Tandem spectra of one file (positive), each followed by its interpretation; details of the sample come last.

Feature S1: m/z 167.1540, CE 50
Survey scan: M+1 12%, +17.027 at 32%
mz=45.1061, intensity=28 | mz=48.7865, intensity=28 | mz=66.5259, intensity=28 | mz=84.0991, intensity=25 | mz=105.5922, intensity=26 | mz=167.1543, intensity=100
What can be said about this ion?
Best ion formula, uncertain: C10H19N2+. This scan alone may not settle the call. Much of the strong signal is not assigned to this ion. Elutes at 1.4 min.

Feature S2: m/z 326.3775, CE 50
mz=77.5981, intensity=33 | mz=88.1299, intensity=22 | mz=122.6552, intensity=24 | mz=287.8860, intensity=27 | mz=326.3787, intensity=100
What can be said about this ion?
Ion formula C22H48N+; adduct and structure open. This scan alone may not settle the call. The spectrum may be mixed. Elutes at 1.4 min.

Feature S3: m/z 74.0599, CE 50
mz=42.0339, intensity=5, assignment=C2H4N+ | mz=46.0650, intensity=100, assignment=C2H8N+ | mz=74.0601, intensity=12, assignment=C3H8NO+ (precursor)
Identity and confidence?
C3H8NO+; most likely C3H7NO as [M+H]+. No structure assigned. This scan alone may not settle the call. Confidence 0.78. The spectrum may be mixed. Elutes at 1.4 min.
Chance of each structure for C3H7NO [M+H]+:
  N-Methylacetamide, CNC(C)=O, p=31%
  Aminoacetone, CC(=O)CN, p=7%
  Acetone oxime, CC(C)=NO, p=4%
  not listed, p=58%

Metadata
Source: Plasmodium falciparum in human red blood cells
MS platform: Thermo Orbitrap Exploris 240
Time: 8 h
Dose: 41 µM
Strain: PfD7-GFP
Health: infected
Material: red blood cells
Sample: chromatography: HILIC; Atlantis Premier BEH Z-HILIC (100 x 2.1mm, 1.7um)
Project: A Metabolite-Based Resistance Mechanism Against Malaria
